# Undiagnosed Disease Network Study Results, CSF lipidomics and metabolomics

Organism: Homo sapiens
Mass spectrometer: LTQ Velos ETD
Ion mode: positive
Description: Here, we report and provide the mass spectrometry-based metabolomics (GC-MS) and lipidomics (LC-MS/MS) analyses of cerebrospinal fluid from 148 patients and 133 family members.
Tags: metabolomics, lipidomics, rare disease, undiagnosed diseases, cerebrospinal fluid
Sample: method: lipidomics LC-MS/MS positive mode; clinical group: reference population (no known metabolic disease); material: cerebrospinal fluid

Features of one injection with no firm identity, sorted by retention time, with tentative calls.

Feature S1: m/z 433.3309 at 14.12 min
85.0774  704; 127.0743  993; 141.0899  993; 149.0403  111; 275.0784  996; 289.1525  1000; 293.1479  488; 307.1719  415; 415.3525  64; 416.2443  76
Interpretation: Tentative composition C27H45O4+. This scan alone may not settle the call. Much of the strong signal is not assigned to this ion.

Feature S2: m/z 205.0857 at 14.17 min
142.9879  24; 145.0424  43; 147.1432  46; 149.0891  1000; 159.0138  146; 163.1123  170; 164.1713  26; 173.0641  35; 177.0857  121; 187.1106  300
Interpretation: The ion is C12H13O3+. This scan alone may not settle the call. Much of the strong signal is not assigned to this ion.

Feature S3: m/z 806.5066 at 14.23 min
152.0069  77 = C3H3N3NaO3+; 219.1745  61 = C15H23O+; 241.1565  61; 370.1742  285; 371.1774  23; 588.3417  189; 589.3446  28; 806.5081  1000 = C48H69N3NaO6+ precursor
Interpretation: Tentatively CC(C)Cc1cc(Cn2c(=O)n(Cc3cc(CC(C)C)c(O)c(C(C)(C)C)c3)c(=O)n(Cc3cc(CC(C)C)c(O)c(C(C)(C)C)c3)c2=O)cc(C(C)(C)C)c1O or a related isomer (C48H69N3O6, [M+Na]+).
Candidates for C48H69N3O6 [M+Na]+, with the chance of each: Irganox 3114, CC(C)(C)c1cc(Cn2c(=O)n(Cc3cc(C(C)(C)C)c(O)c(C(C)(C)C)c3)c(=O)n(Cc3cc(C(C)(C)C)c(O)c(C(C)(C)C)c3)c2=O)cc(C(C)(C)C)c1O 0.30 | CC(C)Cc1cc(Cn2c(=O)n(Cc3cc(CC(C)C)c(O)c(C(C)(C)C)c3)c(=O)n(Cc3cc(CC(C)C)c(O)c(C(C)(C)C)c3)c2=O)cc(C(C)(C)C)c1O 0.03 | none of these 0.67

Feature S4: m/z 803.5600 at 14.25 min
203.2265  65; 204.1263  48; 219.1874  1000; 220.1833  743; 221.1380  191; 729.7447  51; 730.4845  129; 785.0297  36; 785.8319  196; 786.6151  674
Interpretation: Tentative composition C48H73N4O6+. The selected precursor is its M+2 isotope peak.

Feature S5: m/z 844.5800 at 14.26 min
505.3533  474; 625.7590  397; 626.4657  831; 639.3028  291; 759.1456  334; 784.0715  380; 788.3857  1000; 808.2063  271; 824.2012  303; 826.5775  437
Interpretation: Tentative composition C49H83NO8P+. This scan alone may not settle the call.

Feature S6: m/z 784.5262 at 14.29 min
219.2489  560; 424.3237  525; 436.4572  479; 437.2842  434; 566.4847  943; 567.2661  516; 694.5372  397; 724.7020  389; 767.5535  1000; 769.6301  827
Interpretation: Tentative composition C48H70N3O6+. This ion alone may not settle the call.

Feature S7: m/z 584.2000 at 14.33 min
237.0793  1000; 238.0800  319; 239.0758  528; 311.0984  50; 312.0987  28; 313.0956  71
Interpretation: Ranked ion formulas (unconfirmed): C26H34NO14+ 0.23.

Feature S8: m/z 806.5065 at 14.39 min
152.0066  53 = C3H3N3NaO3+; 219.1742  42; 241.1562  41; 370.1737  225; 588.3409  160; 806.5072  1000 = C48H69N3NaO6+ precursor
Interpretation: Tentatively CC(C)Cc1cc(Cn2c(=O)n(Cc3cc(CC(C)C)c(O)c(C(C)(C)C)c3)c(=O)n(Cc3cc(CC(C)C)c(O)c(C(C)(C)C)c3)c2=O)cc(C(C)(C)C)c1O or a related isomer (C48H69N3O6, [M+Na]+). Likely class: Benzene and substituted derivatives.
Candidates for C48H69N3O6 [M+Na]+, with the chance of each: Irganox 3114, CC(C)(C)c1cc(Cn2c(=O)n(Cc3cc(C(C)(C)C)c(O)c(C(C)(C)C)c3)c(=O)n(Cc3cc(C(C)(C)C)c(O)c(C(C)(C)C)c3)c2=O)cc(C(C)(C)C)c1O 0.30 | CC(C)Cc1cc(Cn2c(=O)n(Cc3cc(CC(C)C)c(O)c(C(C)(C)C)c3)c(=O)n(Cc3cc(CC(C)C)c(O)c(C(C)(C)C)c3)c2=O)cc(C(C)(C)C)c1O 0.03 | none of these 0.67

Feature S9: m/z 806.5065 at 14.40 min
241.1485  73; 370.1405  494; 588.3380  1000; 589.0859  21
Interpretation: Likely formula C48H69N3O6 ([M+Na]+, ion C48H69N3NaO6+). This scan alone may not settle the call.
Candidates for C48H69N3O6 [M+Na]+, with the chance of each: Irganox 3114, CC(C)(C)c1cc(Cn2c(=O)n(Cc3cc(C(C)(C)C)c(O)c(C(C)(C)C)c3)c(=O)n(Cc3cc(C(C)(C)C)c(O)c(C(C)(C)C)c3)c2=O)cc(C(C)(C)C)c1O 0.30 | none of these 0.70

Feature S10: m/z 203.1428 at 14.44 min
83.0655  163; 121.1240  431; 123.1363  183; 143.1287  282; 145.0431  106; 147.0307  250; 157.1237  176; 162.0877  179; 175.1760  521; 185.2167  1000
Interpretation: No annotation.

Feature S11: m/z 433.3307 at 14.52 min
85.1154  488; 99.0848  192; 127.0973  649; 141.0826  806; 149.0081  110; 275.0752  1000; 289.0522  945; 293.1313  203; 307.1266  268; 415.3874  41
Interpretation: Tentative composition C27H45O4+. This scan alone may not settle the call. Much of the strong signal is not assigned to this ion.

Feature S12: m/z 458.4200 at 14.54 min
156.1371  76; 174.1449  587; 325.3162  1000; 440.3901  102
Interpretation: The ion is C27H56NO4+. This scan alone may not settle the call.

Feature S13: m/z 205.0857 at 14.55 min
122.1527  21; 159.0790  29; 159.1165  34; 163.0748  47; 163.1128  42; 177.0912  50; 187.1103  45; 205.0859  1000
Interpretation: Tentative composition C12H13O3+. This scan alone may not settle the call.

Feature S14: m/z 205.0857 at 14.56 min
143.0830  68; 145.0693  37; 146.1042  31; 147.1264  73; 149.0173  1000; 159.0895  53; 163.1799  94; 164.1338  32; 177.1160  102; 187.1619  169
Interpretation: Tentative composition C12H13O3+. This scan alone may not settle the call. Much of the strong signal is not assigned to this ion.

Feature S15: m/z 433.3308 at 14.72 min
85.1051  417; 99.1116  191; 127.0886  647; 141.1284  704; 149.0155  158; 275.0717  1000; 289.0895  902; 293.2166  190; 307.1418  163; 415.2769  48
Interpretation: Tentative composition C27H45O4+. This scan alone may not settle the call. Much of the strong signal is not assigned to this ion.

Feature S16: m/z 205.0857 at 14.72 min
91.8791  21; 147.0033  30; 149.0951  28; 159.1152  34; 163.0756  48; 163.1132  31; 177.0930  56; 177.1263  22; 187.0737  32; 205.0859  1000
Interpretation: Tentative composition C12H13O3+.

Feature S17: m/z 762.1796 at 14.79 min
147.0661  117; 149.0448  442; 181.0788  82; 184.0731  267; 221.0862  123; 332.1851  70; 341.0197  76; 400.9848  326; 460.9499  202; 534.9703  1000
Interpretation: Reads as siloxane background ion. This scan alone may not settle the call.

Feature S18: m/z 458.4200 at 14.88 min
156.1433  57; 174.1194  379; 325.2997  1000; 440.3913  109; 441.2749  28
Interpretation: Tentative composition C27H56NO4+. This scan alone may not settle the call.

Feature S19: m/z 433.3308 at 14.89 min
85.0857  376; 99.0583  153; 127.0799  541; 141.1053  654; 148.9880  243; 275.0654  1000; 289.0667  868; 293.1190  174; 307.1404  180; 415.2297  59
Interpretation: Tentative composition C27H45O4+. This scan alone may not settle the call. Much of the strong signal is not assigned to this ion.

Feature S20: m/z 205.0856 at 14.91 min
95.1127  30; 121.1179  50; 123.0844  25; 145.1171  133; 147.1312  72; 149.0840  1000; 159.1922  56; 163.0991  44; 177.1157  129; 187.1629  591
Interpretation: Tentative composition C12H13O3+. This scan alone may not settle the call. Much of the strong signal is not assigned to this ion.

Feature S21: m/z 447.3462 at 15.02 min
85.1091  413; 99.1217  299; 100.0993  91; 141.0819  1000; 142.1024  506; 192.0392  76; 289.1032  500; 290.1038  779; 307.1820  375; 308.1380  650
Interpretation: The ion is C28H47O4+. This scan alone may not settle the call. Much of the strong signal is not assigned to this ion.

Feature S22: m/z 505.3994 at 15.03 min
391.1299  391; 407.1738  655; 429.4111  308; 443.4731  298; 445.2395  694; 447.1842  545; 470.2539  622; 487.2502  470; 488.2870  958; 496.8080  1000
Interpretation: Tentative composition C30H53N2O4+. This scan alone may not settle the call. Much of the strong signal is not assigned to this ion.

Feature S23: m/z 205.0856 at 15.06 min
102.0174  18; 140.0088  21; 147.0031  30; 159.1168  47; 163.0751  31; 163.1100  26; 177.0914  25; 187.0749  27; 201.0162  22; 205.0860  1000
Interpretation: Tentative composition C12H13O3+. This scan alone may not settle the call.

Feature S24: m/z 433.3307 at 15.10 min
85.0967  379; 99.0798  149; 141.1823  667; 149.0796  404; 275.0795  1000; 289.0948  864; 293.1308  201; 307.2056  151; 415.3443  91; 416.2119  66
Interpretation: Tentative composition C27H45O4+. This scan alone may not settle the call. Much of the strong signal is not assigned to this ion.

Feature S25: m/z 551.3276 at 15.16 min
327.0779  28; 383.1406  277 = C22H24O4P+ loss of C12H24; 439.2030  1000 = C26H32O4P+ loss of C8H16; 495.2656  158 = C30H40O4P+ loss of C4H8
Interpretation: Tentatively bis(2,4-ditert-butylphenyl) phenyl phosphate, CC(C)(C)c1ccc(OP(=O)(Oc2ccccc2)Oc2ccc(C(C)(C)C)cc2C(C)(C)C)c(C(C)(C)C)c1 (C34H47O4P, [M+H]+).
Candidates for C34H47O4P [M+H]+, with the chance of each: bis(2,4-ditert-butylphenyl) phenyl phosphate, CC(C)(C)c1ccc(OP(=O)(Oc2ccccc2)Oc2ccc(C(C)(C)C)cc2C(C)(C)C)c(C(C)(C)C)c1 0.55 | none of these 0.45

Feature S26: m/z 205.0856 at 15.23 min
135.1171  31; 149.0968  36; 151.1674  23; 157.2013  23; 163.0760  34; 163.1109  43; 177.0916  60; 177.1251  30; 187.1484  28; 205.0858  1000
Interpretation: Tentative composition C12H13O3+.

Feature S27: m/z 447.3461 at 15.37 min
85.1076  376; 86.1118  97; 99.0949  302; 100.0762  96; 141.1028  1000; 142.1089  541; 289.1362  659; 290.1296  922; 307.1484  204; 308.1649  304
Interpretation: Tentative composition C28H47O4+. This scan alone may not settle the call. Much of the strong signal is not assigned to this ion.

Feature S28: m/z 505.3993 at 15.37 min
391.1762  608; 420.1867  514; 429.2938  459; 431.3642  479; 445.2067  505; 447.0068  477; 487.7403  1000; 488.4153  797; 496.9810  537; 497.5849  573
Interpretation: Tentative composition C30H53N2O4+. This scan alone may not settle the call. Much of the strong signal is not assigned to this ion.

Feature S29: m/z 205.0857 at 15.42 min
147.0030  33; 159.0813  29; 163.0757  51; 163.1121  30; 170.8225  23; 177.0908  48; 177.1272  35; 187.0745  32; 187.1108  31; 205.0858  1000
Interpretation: Likely formula C12H12O3 ([M+H]+, ion C12H13O3+).

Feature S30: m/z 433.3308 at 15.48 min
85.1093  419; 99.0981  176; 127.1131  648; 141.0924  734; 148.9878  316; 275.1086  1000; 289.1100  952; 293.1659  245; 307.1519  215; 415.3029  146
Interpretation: Tentative composition C27H45O4+. This scan alone may not settle the call. Much of the strong signal is not assigned to this ion.

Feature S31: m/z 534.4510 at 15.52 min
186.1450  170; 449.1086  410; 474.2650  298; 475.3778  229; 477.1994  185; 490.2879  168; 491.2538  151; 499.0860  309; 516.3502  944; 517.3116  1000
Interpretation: Tentative composition C33H60NO4+. This scan alone may not settle the call. Much of the strong signal is not assigned to this ion.

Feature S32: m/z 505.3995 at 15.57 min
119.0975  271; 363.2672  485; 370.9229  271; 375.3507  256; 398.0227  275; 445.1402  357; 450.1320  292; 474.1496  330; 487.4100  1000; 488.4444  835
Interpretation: Tentative composition C30H53N2O4+. This scan alone may not settle the call. Much of the strong signal is not assigned to this ion.

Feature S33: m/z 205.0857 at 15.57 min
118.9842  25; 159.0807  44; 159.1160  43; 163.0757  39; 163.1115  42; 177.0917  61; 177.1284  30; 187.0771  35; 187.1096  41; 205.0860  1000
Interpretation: The ion is C12H13O3+. This scan alone may not settle the call.

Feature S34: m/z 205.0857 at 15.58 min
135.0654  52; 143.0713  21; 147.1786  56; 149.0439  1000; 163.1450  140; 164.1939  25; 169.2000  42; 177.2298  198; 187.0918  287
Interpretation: Reads as siloxane background ion.
